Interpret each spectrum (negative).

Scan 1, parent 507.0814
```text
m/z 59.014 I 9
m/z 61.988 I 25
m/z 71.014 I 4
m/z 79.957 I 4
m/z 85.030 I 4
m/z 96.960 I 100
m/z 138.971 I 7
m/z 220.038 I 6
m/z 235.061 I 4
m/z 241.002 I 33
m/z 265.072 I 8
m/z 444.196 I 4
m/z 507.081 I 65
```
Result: Best ion formula, uncertain: C19H23O14S-. Confidence 0.61. CE 27.5.
Peak assignments: 507.081: C19H23O14S- (precursor) | 265.072: C13H13O6- | 241.002: C6H9O8S- | 235.061: C12H11O5- | 138.971: C2H3O5S- | 96.960: HO4S- | 85.030: C4H5O2- | 71.014: C3H3O2- | 59.014: C2H3O2-

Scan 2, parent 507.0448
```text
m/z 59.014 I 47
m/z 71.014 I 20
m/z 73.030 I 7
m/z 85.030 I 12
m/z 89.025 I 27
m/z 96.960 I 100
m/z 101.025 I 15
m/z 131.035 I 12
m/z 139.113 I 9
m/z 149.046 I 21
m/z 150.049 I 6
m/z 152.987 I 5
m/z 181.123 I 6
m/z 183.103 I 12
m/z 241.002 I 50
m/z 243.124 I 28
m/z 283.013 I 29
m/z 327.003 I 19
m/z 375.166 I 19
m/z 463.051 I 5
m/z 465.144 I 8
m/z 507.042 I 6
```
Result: Low-mass fragments fit 149.046 C5H9O5-, 139.113 C9H15O-, 131.035 C5H7O4-, 101.025 C4H5O3-, 89.025 C3H5O3-, 85.030 C4H5O2-, 73.030 C3H5O2-, 71.014 C3H3O2-, 59.014 C2H3O2-. Commonly read as 89.025 (lactate), though other structures fit. No confident formula. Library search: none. CE 27.5.

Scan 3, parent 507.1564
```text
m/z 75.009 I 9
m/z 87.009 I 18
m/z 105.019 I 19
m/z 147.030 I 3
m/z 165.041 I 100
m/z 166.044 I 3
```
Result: Low-mass fragments fit 105.019 C3H5O4-, 87.009 C3H3O3-, 75.009 C2H3O3-. Tentative formulas, best first: C18H27N4O13-, score 0.14; C30H23N2O6-, score 0.09. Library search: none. CE 27.5.

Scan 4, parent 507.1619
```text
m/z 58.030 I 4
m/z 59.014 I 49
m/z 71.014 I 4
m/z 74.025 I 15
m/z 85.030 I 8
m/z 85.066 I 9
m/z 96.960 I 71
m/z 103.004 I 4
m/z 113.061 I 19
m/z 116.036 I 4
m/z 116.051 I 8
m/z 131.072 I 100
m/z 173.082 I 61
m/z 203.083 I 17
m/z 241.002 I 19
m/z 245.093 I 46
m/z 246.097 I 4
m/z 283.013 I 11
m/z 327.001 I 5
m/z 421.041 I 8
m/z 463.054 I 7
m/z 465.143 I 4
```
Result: Low-mass fragments fit 131.072 C6H11O3-, 116.051 C8H6N-, 113.061 C6H9O2-, 85.066 C5H9O-, 85.030 C4H5O2-, 74.025 C2H4NO2-, 59.014 C2H3O2-. Commonly read as 74.025 (glycinate), though other structures fit. Tentative formulas, best first: C24H31N2O6S2-, score 0.49. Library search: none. CE 27.5.

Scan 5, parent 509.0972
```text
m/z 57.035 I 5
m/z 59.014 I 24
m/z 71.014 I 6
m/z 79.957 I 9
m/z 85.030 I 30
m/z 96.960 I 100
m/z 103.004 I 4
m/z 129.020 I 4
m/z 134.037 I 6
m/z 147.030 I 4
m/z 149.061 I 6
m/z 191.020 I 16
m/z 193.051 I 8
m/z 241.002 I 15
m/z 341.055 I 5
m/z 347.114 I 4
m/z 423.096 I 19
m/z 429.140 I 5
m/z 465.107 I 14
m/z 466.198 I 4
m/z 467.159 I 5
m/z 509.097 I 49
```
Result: Best ion formula, uncertain: C19H25O14S-. Confidence 0.72. CE 27.5.
Peak assignments: 509.097: C19H25O14S- (precursor) | 465.107: C18H25O12S- (loss of CO2) | 429.140: C19H25O11- (loss of SO3) | 423.096: C16H23O11S- (loss of C3H2O3) | 347.114: C18H19O7- | 341.055: C11H17O10S- | 241.002: C6H9O8S- | 193.051: C10H9O4- | 191.020: C6H7O7- | 149.061: C9H9O2- | 96.960: HO4S- | 85.030: C4H5O2- | 71.014: C3H3O2- | 59.014: C2H3O2- | 57.035: C3H5O-

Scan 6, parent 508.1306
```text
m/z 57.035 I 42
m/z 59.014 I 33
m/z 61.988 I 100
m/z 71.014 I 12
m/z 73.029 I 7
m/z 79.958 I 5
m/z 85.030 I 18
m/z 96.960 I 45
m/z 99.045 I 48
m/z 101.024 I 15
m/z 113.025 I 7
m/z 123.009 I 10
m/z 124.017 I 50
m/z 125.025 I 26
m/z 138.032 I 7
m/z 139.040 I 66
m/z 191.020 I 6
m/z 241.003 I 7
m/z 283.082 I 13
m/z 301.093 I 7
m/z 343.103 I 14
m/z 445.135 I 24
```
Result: Tentative formulas, best first: C19H26NO15-, score 0.86; C20H30NO10S2-, score 0.09. Assuming C19H26NO15-: fragments: 343.103 C15H19O9-, 301.093 C13H17O8-, 283.082 C13H15O7-, 191.020 C6H7O7-, 139.040 C7H7O3-, 125.025 C6H5O3-, 113.025 C5H5O3-, 101.024 C4H5O3-, 99.045 C5H7O2-, 85.030 C4H5O2-, 73.029 C3H5O2-, 71.014 C3H3O2-, 59.014 C2H3O2-, 57.035 C3H5O-. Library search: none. CE 27.5.

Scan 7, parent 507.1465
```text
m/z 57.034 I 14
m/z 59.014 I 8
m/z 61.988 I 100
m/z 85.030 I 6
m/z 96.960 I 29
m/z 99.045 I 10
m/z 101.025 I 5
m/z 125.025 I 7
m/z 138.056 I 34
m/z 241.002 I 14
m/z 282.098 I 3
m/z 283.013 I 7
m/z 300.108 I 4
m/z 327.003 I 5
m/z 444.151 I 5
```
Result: Low-mass fragments fit 138.056 C7H8NO2-, 125.025 C6H5O3-, 99.045 C5H7O2-, 85.030 C4H5O2-, 59.014 C2H3O2-, 57.034 C3H5O-. No confident formula. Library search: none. CE 27.5.

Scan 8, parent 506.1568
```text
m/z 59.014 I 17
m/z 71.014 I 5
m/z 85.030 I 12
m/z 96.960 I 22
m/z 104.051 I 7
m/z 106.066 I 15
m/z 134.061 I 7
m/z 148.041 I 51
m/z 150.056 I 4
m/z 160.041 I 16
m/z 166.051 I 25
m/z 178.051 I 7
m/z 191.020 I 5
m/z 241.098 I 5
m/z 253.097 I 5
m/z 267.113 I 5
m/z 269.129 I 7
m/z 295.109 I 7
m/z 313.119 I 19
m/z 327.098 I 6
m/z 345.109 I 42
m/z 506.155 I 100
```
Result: Low-mass fragments fit 106.066 C7H8N-, 104.051 C7H6N-, 85.030 C4H5O2-, 71.014 C3H3O2-, 59.014 C2H3O2-. Tentative formulas, best first: C26H24N3O8-, score 0.25. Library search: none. CE 27.5.

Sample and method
Organism listed for the study: Pithecellobium dulce
Mass spectrometer: Q Exactive
Study: Reference metabolome of Pithecellobium dulce, several tissues, redundant spectra removed
